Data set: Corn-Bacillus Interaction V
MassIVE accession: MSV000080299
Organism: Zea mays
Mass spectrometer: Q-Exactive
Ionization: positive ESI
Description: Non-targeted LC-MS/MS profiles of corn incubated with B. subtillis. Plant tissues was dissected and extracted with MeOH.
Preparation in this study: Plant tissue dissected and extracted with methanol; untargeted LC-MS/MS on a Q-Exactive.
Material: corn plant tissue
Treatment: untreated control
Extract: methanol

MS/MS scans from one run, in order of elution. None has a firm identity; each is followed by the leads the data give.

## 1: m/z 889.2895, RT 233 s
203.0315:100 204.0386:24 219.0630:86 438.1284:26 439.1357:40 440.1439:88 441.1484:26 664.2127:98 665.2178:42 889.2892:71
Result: C44H50NaO18+; most likely C44H50O18 as [M+Na]+. No structure assigned. Class: Furanoid lignans. Estimated probability 0.81.
Peaks: 203.0315 C9H8NaO4+; 204.0386 C9H9NaO4+•; 219.0630 C10H12NaO4+; 889.2892 precursor
Ranked candidates for C44H50O18 [M+Na]+: COc1cc(C(=O)C(CO)Oc2c(OC)cc(C3OCC4C(c5cc(OC)c(OC(CO)C(=O)c6cc(OC)c(O)c(OC)c6)c(OC)c5)OCC34)cc2OC)cc(OC)c1O (in silico) 0.20; something else 0.80

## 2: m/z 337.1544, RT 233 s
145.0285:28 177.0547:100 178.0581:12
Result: [M+H]+ of C20H20N2O3, probably COc1cc(C=CC(=O)NCCc2c[nH]c3ccccc23)ccc1O. Estimated probability 0.76.
Peaks: 145.0285 C9H5O2+; 177.0547 C10H9O3+ feruloyl acylium
Ranked candidates for C20H20N2O3 [M+H]+: COc1cc(C=CC(=O)NCCc2c[nH]c3ccccc23)ccc1O 0.76; something else 0.24

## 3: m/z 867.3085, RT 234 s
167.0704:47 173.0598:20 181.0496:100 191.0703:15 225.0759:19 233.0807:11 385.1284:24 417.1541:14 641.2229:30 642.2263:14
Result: C44H51O18+; most likely C44H50O18 as [M+H]+. No structure assigned. Estimated probability 0.84.
Peaks: 167.0704 C9H11O3+; 173.0598 C11H9O2+; 181.0496 C9H9O4+; 191.0703 C11H11O3+; 225.0759 C11H13O5+; 233.0807 C13H13O4+; 385.1284 C21H21O7+; 417.1541 C22H25O8+; 641.2229 C33H37O13+
Ranked candidates for C44H50O18 [M+H]+: COc1cc(C(=O)C(CO)Oc2c(OC)cc(C3OCC4C(c5cc(OC)c(OC(CO)C(=O)c6cc(OC)c(O)c(OC)c6)c(OC)c5)OCC34)cc2OC)cc(OC)c1O (in silico) 0.13; something else 0.87

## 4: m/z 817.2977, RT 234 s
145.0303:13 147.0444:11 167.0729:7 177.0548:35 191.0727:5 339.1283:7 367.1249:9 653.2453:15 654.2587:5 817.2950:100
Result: Tentative composition C44H46N2NaO12+. Another ion of the same compound would help confirm this. Estimated probability 0.63.
Peaks: 147.0444 C9H7O2+; 167.0729 C12H9N+•; 177.0548 C10H9O3+; 191.0727 C14H9N+•; 817.2950 precursor

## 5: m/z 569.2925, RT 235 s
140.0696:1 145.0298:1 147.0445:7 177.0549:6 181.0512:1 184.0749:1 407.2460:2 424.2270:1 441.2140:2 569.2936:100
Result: Unknown.

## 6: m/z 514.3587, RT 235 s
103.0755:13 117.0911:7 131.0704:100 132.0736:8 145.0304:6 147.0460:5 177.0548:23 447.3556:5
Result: Tentative composition C24H52NO10+. Estimated probability 0.66.
Peaks: 103.0755 C5H11O2+; 117.0911 C6H13O2+; 131.0704 C6H11O3+; 177.0548 C10H9O3+
Ranked candidates for C24H48O10 [M+NH4]+: CCCCCCOCCOCCOCCOCCOCCOCCOCCOCCC(=O)OC 0.11; something else 0.89

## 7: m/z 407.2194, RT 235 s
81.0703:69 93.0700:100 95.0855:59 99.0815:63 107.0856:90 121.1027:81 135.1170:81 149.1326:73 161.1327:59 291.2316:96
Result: Small ions: 161.1327 C12H17+, 149.1326 C11H17+, 135.1170 C10H15+, 107.0856 C8H11+, 99.0815 C6H11O+, 95.0855 C7H11+, 93.0700 C7H9+, 81.0703 C6H9+.

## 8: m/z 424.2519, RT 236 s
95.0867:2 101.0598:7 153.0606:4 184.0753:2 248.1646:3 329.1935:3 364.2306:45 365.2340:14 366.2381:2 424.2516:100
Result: Tentative composition C19H38NO9+. A better scan would help confirm this.
